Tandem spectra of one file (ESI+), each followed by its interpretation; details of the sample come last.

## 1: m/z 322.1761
STRONG [30-100%]	120.0808 [C8H10N+], 219.1495 [C13H19N2O+ (loss of C3H5NO3)]
MEDIUM [5-30%]	84.9598, 223.1079 [C11H15N2O3+ (loss of C5H9NO)], 247.1442 [C14H19N2O2+ (loss of C2H5NO2)], 299.0909, 317.1021, 322.1740 [C16H24N3O4+ (precursor)]
WEAK [0-5%]	271.0959
Assignment: Likely Val-Phe-Gly, CC(C)C(N)C(=O)NC(Cc1ccccc1)C(=O)NCC(=O)O or a close isomer (C16H23N3O4, [M+H]+). Class: Polypeptides. Retention 1.5 min.
Ranked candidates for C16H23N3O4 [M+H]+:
- Val-Phe-Gly, CC(C)C(N)C(=O)NC(Cc1ccccc1)C(=O)NCC(=O)O, p=76%
- something else, p=24%

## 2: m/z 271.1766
STRONG [30-100%]	271.1763 [C12H23N4O3+ (precursor)]
MEDIUM [5-30%]	112.0774, 112.0886, 225.1721 [C11H21N4O+ (loss of CH2O2)], 228.1707 [C11H22N3O2+ (loss of HNCO)]
WEAK [0-5%]	84.0824, 86.0981, 97.0777, 103.0559, 107.0509, 115.0883, 123.0570, 131.0509, 140.0818 [C6H10N3O+ (loss of C6H13NO2)], 158.0925 [C6H12N3O2+ (loss of C6H11NO)], 174.1125 [C8H16NO3+ (loss of C4H7N3)], 182.1652 [C10H20N3+ (loss of C2H3NO3)], 208.1446 [C11H18N3O+ (loss of CH5NO2)], 210.1599 [C11H20N3O+ (loss of CH3NO2)], 229.1551 [C11H21N2O3+ (loss of CH2N2)], 254.1497 [C12H20N3O3+ (loss of NH3)]
Assignment: Tentative composition C12H23N4O3+. Retention 1.5 min.

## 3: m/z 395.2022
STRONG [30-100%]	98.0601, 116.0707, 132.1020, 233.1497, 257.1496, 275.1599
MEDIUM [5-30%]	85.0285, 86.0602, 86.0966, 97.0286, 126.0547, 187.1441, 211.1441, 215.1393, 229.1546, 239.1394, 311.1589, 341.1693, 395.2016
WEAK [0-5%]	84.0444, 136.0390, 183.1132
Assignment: Neutral losses: C6H10O5 to 233.1497, C6H12O6 to 215.1393. Low-mass fragments fit 116.0707 C5H10NO2+, 97.0286 C5H5O2+, 86.0966 C5H12N+, 86.0602 C4H8NO+, 85.0285 C4H5O2+. Often a marker: 86.0966 (leucine or isoleucine immonium); isomers are possible. Candidate ion formulas, none certain: C16H31N2O9+ (97% of fragment height). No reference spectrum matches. Retention 1.5 min.

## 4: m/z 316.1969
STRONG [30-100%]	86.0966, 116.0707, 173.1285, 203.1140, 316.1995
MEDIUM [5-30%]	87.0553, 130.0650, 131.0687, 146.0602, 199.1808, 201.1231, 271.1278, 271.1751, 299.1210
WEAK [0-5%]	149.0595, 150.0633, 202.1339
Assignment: Low-mass fragments fit 116.0707 C5H10NO2+, 87.0553 C3H7N2O+, 86.0966 C5H12N+. Often a marker: 86.0966 (leucine or isoleucine immonium); isomers are possible. No formula scored well. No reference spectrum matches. Retention 1.6 min.

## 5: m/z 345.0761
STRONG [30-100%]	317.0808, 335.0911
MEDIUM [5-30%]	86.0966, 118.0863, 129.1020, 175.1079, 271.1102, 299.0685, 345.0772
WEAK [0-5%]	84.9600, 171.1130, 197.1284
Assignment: Neutral losses: CO to 317.0808. Low-mass fragments fit 118.0863 C5H12NO2+, 86.0966 C5H12N+. Often a marker: 86.0966 (leucine or isoleucine immonium); isomers are possible. No formula scored well. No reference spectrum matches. Retention 1.6 min.

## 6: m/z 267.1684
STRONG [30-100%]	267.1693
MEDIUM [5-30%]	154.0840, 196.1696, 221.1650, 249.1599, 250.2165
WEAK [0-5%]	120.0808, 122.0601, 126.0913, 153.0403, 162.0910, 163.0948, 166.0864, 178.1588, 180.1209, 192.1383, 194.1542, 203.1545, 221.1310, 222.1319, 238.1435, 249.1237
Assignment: Composition C12H24N2NaO3+; not identified further. This ion alone may not settle the call. Retention 1.6 min.

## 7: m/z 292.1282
STRONG [30-100%]	188.0707 [C11H10NO2+ (loss of C3H8N2O2)], 205.0974 [C11H13N2O2+ (loss of C3H5NO2)]
MEDIUM [5-30%]	115.0502 [C4H7N2O2+ (loss of C10H11NO2)], 130.0652 [C9H8N+ (loss of C5H10N2O4)], 132.0808 [C9H10N+ (loss of C5H8N2O4)], 146.0602 [C9H8NO+ (loss of C5H10N2O3)], 159.0919 [C10H11N2+ (loss of C4H7NO4)], 246.1238 [C13H16N3O2+ (loss of CH2O2)], 292.1290 [C14H18N3O4+ (precursor)]
WEAK [0-5%]	97.0649 [C6H9O+ (loss of C8H9N3O3)], 187.0866 [C11H11N2O+ (loss of C3H7NO3)], 274.1187 [C14H16N3O3+ (loss of H2O)]
Assignment: Likely NC(CO)C(=O)NC(Cc1c[nH]c2ccccc12)C(=O)O or a close isomer (C14H17N3O4, [M+H]+). Class: Carboxylic acids and derivatives. Retention 1.7 min.
Ranked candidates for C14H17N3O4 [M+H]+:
- NC(CO)C(=O)NC(Cc1c[nH]c2ccccc12)C(=O)O, p=73%
- something else, p=27%

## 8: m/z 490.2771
STRONG [30-100%]	116.0709 [C5H10NO2+], 144.0808 [C10H10N+], 212.1283 [C11H18NO3+], 216.1235 [C10H18NO4+], 217.0976 [C12H13N2O2+], 230.1390 [C11H20NO4+], 263.1754 [C15H23N2O2+], 291.1699, 311.1961 [C16H27N2O4+ (loss of C6H13NO5)], 406.2336 [C21H32N3O5+ (loss of CH8O4)]
MEDIUM [5-30%]	86.0967 [C5H12N+], 164.1073 [C10H14NO+], 185.1651 [C10H21N2O+], 198.1124 [C10H16NO3+], 234.1345 [C10H20NO5+], 265.1920 [C15H25N2O2+], 293.1851 [C16H25N2O3+ (loss of C6H15NO6)], 321.1818, 329.2081 [C16H29N2O5+ (loss of C6H11NO4)], 339.1916 [C17H27N2O5+ (loss of C5H13NO4)], 357.2017 [C17H29N2O6+ (loss of C5H11NO3)], 436.2423
Assignment: C22H40N3O9+; most likely C22H39N3O9 as [M+H]+. No structure assigned. Class: Carboxylic acids and derivatives. Retention 1.7 min.

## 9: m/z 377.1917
STRONG [30-100%]	112.0758 [C6H10NO+], 215.1395 [C10H19N2O3+ (loss of C6H10O5)], 257.1496 [C12H21N2O4+ (loss of C4H8O4)], 341.1715 [C16H25N2O6+ (loss of 2 H2O)]
MEDIUM [5-30%]	81.0338 [C5H5O+], 84.0809 [C5H10N+], 85.0286 [C4H5O2+], 86.0966 [C5H12N+], 102.0549 [C4H8NO2+], 112.1122 [C7H14N+], 128.1071 [C7H14NO+], 164.1072 [C10H14NO+], 196.0972 [C10H14NO3+ (loss of C6H15NO5)], 200.1282 [C10H18NO3+ (loss of C6H11NO5)], 211.1445 [C11H19N2O2+ (loss of C5H10O6)], 214.1078 [C10H16NO4+ (loss of C6H13NO4)], 230.1389 [C11H20NO4+ (loss of C5H9NO4)], 232.1189 [C10H18NO5+ (loss of C6H11NO3)], 233.1288 [C13H17N2O2+ (loss of C3H12O6)], 234.1316, 248.1499 [C11H22NO5+ (loss of C5H7NO3)], 323.1960
Assignment: C16H29N2O8+; most likely C16H28N2O8 as [M+H]+. No structure assigned. Retention 1.8 min.

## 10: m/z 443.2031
STRONG [30-100%]	114.0915 [C6H12NO+], 323.1601 [C16H23N2O5+ (loss of C4H8O4)]
MEDIUM [5-30%]	86.0966 [C5H12N+], 150.0914 [C9H12NO+], 182.0813 [C9H12NO3+], 216.1235 [C10H18NO4+], 224.0918 [C11H14NO4+], 277.1543 [C15H21N2O3+ (loss of C5H10O6)], 281.1495 [C14H21N2O4+ (loss of C6H10O5)], 359.1605 [C19H23N2O5+ (loss of CH8O4)]
WEAK [0-5%]	136.0754 [C8H10NO+]
Assignment: C20H31N2O9+; most likely C20H30N2O9 as [M+H]+. No structure assigned. Class: Carboxylic acids and derivatives. Retention 1.8 min.

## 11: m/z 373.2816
STRONG [30-100%]	84.0810 [C5H10N+], 129.1024 [C6H13N2O+], 373.2814 [C18H37N4O4+ (precursor)]
MEDIUM [5-30%]	86.0966 [C5H12N+], 116.0707 [C5H10NO2+], 197.1646 [C11H21N2O+ (loss of C7H16N2O3)], 242.1865 [C12H24N3O2+ (loss of C6H13NO2)], 245.1859 [C12H25N2O3+ (loss of C6H12N2O)]
WEAK [0-5%]	101.1075 [C5H13N2+], 185.1650 [C10H21N2O+ (loss of C8H16N2O3)], 224.1756 [C12H22N3O+ (loss of C6H15NO3)], 260.1978 [C12H26N3O3+ (loss of C6H11NO)]
Assignment: Tentatively Leu-Lys-Leu, CC(C)CC(N)C(=O)NC(CCCCN)C(=O)NC(CC(C)C)C(=O)O or a related isomer (C18H36N4O4, [M+H]+). Class: Polypeptides. Retention 1.8 min.

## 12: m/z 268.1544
STRONG [30-100%]	132.0809 [C9H10N+ (loss of C5H12O4)], 137.0598 [C8H9O2+ (loss of C6H13NO2)], 178.0864 [C10H12NO2+ (loss of C4H10O2)]
MEDIUM [5-30%]	86.0966 [C5H12N+ (loss of C9H10O4)], 132.1018 [C6H14NO2+ (loss of C8H8O2)], 136.0620, 209.1075, 250.1429 [C14H20NO3+ (loss of H2O)], 268.1562 [C14H22NO4+ (precursor)]
WEAK [0-5%]	150.0918 [C9H12NO+ (loss of C5H10O3)]
Assignment: Tentative composition C14H22NO4+. Class: Carboxylic acids and derivatives. Retention 1.8 min.

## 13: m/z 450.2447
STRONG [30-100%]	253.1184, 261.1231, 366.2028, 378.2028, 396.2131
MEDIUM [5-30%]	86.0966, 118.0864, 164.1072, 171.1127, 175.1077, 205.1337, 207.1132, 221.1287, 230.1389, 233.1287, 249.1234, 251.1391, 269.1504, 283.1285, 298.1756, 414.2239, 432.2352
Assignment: Likely magnesium adduct ion: MgC18H39N4O5Cl+. Retention 1.8 min.

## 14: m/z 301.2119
STRONG [30-100%]	158.1543 [C9H20NO+ (loss of C6H9NO3)]
MEDIUM [5-30%]	86.0966 [C5H12N+], 96.0810 [C6H10N+], 140.1434 [C9H18N+ (loss of C6H11NO4)], 255.1711 [C13H23N2O3+ (loss of C2H6O)], 283.1075, 301.2107 [C15H29N2O4+ (precursor)]
WEAK [0-5%]	84.0811 [C5H10N+], 114.0917 [C6H12NO+ (loss of C9H17NO3)]
Assignment: Tentative composition C15H29N2O4+. Retention 1.8 min.
Ranked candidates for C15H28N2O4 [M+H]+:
- 5,5-diethyl-1,3-bis(4-hydroxybutyl)imidazolidine-2,4-dione, CCC1(CC)C(=O)N(CCCCO)C(=O)N1CCCCO, p=6%
- CCCC(O)NC(CC(C)C)C(=O)N1CCCC1C(=O)O, p=5%
- something else, p=89%

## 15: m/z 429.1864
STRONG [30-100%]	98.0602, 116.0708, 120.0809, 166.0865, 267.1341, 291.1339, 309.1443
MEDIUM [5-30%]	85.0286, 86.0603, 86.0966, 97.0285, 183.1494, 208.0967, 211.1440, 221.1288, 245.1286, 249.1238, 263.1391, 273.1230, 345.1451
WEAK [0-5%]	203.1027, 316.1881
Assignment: Neutral losses: C6H10O5 to 267.1341, C6H12O6 to 249.1238. Low-mass fragments fit 120.0809 C8H10N+, 116.0708 C5H10NO2+, 98.0602 C5H8NO+, 86.0966 C5H12N+, 86.0603 C4H8NO+, 85.0286 C4H5O2+. Often a marker: 120.0809 (phenylalanine immonium); isomers are possible. Candidate ion formulas, none certain: C19H29N2O9+ (97% of fragment height). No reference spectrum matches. Retention 1.8 min.

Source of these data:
Organism: Amycolatopsis
Mass spectrometer: Q-Exactive
Preparation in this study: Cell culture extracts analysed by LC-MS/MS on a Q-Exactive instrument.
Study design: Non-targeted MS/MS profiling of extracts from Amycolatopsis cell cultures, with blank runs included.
Material: cell culture extract
Method: Q-Exactive LC-MS/MS
Title: Amycolatopsis Extracts
